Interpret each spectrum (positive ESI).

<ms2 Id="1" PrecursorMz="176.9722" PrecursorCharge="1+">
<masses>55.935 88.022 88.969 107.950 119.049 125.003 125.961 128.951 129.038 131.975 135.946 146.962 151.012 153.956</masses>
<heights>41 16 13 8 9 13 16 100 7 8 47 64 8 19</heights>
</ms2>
Reads as inorganic or metal-containing ion. Estimated probability 0.80. RT = 0.8 min

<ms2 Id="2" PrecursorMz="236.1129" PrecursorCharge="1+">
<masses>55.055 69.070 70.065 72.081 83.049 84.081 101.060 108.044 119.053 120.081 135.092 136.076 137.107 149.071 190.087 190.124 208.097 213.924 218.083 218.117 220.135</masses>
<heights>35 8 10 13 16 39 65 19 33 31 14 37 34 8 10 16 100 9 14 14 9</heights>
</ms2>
Ion formula probably C9H18NO6+. A better scan would help confirm this. Estimated probability 0.73. RT = 0.6 min.
Assigned peaks: 55.055 C4H7+ | 69.070 C5H9+ | 70.065 C4H8N+ | 72.081 C4H10N+ | 83.049 C5H7O+ | 84.081 C5H10N+ | 101.060 C5H9O2+ | 108.044 C6H6NO+ | 120.081 C8H10N+ | 136.076 C8H10NO+
Chance of each structure: Methyl 2-acetamido-2-deoxy-glucopyranoside, COC1OC(CO)C(O)C(O)C1NC(C)=O as [M+H]+ 0.10 | 5-(3-carboxypropanoyloxy)pentanoic acid, O=C(O)CCCCOC(=O)CCC(=O)O as [M+NH4]+ 0.04 | something else 0.86

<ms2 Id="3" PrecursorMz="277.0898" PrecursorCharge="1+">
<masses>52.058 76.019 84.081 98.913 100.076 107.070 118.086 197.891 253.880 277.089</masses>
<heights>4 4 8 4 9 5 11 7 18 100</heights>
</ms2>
Small ions: 118.086 C5H12NO2+, 107.070 C4H11O3+, 100.076 C5H10NO+, 84.081 C5H10N+. Often a marker: 84.081 (lysine or pipecolate immonium); isomers are possible. RT = 0.8 min

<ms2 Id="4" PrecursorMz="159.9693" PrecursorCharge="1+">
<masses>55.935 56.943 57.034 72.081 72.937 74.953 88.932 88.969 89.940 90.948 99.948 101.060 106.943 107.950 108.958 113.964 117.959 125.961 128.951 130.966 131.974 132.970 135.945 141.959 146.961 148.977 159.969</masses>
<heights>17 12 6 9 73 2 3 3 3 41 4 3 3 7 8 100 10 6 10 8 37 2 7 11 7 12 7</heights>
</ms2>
Reads as inorganic or metal-containing ion. Estimated probability 0.80. RT = 0.8 min

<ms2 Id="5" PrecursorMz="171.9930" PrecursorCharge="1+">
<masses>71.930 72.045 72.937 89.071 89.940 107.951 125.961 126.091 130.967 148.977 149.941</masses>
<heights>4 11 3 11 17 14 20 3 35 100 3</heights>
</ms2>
Reads as inorganic or metal-containing ion. Estimated probability 0.80. RT = 0.7 min

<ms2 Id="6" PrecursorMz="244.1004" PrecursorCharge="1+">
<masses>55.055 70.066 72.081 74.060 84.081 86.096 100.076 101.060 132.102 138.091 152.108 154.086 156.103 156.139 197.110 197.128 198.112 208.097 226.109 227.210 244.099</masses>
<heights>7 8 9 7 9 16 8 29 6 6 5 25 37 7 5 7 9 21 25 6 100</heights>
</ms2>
Small ions: 156.139 C9H18NO+, 156.103 C8H14NO2+, 152.108 C9H14NO+, 132.102 C6H14NO2+, 101.060 C5H9O2+, 100.076 C5H10NO+, 86.096 C5H12N+, 84.081 C5H10N+, 74.060 C3H8NO+, 72.081 C4H10N+, 70.066 C4H8N+, 55.055 C4H7+. Often a marker: 86.096 (leucine or isoleucine immonium), 84.081 (lysine or pipecolate immonium), 70.066 (proline immonium); isomers are possible. RT = 0.7 min

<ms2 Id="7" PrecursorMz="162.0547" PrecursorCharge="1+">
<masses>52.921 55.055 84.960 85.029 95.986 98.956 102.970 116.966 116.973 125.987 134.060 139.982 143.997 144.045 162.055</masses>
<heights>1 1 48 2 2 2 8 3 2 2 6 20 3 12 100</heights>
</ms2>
Ion formula probably C9H8NO2+. RT = 0.6 min

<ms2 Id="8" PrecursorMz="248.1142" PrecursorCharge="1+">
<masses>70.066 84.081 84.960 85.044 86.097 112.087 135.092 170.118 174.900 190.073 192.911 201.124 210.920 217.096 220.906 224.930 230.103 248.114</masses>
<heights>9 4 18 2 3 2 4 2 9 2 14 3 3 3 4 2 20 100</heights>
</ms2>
Precursor loses H2O to 230.103. Small ions: 170.118 C9H16NO2+, 135.092 C8H11N2+, 112.087 C5H10N3+, 86.097 C5H12N+, 84.081 C5H10N+, 70.066 C4H8N+. Often a marker: 84.081 (lysine or pipecolate immonium), 70.066 (proline immonium); isomers are possible. RT = 0.7 min

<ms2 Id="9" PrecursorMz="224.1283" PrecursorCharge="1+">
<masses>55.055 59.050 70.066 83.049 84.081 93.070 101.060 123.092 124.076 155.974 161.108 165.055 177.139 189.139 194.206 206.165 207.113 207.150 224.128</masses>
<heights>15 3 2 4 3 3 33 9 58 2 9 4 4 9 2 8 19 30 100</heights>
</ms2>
Composition C12H18NO3+; not identified further. A better scan would help confirm this. Estimated probability 0.93. RT = 0.9 min.
Assigned peaks: 55.055 C4H7+ | 59.050 C3H7O+ | 83.049 C5H7O+ | 84.081 C5H10N+ | 93.070 C7H9+ | 101.060 C5H9O2+ | 124.076 C7H10NO+ | 165.055 C9H9O3+ loss of C3H9N | 224.128 C12H18NO3+ (precursor)

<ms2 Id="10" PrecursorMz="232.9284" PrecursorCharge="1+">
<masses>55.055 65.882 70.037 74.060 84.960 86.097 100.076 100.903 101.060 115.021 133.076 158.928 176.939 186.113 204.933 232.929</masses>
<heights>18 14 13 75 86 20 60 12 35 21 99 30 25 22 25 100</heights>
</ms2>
Reads as inorganic or metal-containing ion. A better scan would help confirm this. Estimated probability 0.78. RT = 0.7 min

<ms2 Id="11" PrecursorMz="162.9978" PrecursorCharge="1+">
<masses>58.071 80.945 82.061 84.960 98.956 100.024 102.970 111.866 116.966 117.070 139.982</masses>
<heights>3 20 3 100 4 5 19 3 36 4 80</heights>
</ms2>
Reads as inorganic or metal-containing ion. Estimated probability 0.80. RT = 1.0 min

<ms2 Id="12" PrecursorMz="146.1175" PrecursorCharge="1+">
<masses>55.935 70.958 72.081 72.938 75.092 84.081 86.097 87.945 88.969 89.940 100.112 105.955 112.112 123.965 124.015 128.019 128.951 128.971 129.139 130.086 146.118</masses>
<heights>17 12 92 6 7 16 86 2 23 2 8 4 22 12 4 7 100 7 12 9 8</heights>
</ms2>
Composition C7H16NO2+; not identified further. RT = 0.8 min

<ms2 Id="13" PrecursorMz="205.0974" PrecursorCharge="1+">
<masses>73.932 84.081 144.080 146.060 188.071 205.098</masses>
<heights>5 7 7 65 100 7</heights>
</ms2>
[M+H]+ of C11H12N2O2, probably Tryptophan, NC(Cc1c[nH]c2ccccc12)C(=O)O. Likely class: Indoles and derivatives. Estimated probability 0.82. RT = 0.9 min.
Assigned peaks: 84.081 C5H10N+ | 144.080 C10H10N+ loss of CH3NO2 | 146.060 C9H8NO+ loss of C2H5NO | 188.071 C11H10NO2+ loss of NH3 | 205.098 C11H13N2O2+ (precursor)
Chance of each structure for C11H12N2O2 [M+H]+: Tryptophan, NC(Cc1c[nH]c2ccccc12)C(=O)O 0.82 | something else 0.18

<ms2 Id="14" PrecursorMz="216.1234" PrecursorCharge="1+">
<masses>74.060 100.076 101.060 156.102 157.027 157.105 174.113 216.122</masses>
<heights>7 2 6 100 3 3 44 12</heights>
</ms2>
Likely formula C10H17NO4 ([M+H]+, ion C10H18NO4+). Estimated probability 0.73. RT = 1.1 min.
Assigned peaks: 74.060 C3H8NO+ | 101.060 C5H9O2+ | 156.102 C8H14NO2+ loss of C2H4O2 | 174.113 C8H16NO3+ loss of C2H2O | 216.122 C10H18NO4+ (precursor)

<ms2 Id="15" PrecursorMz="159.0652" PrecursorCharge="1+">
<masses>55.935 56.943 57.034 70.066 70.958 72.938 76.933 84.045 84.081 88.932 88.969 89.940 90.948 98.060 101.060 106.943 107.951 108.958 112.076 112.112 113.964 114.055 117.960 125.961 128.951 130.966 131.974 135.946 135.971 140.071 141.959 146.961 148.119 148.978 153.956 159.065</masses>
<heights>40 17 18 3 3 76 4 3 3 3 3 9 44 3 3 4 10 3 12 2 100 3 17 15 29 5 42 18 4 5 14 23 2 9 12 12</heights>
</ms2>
Ion formula probably C7H11O4+. This spectrum alone may not be enough to confirm it. Some main peaks are unassigned, so the spectrum may be mixed. RT = 0.7 min

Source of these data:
Sample origin: Rattus norvegicus
Mass spectrometer: Q Exactive
Preparation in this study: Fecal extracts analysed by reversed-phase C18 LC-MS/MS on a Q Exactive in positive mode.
Sample metadata: treatment: prebiotic diet; material: feces
Study: ONR Primary - Rat - fecal
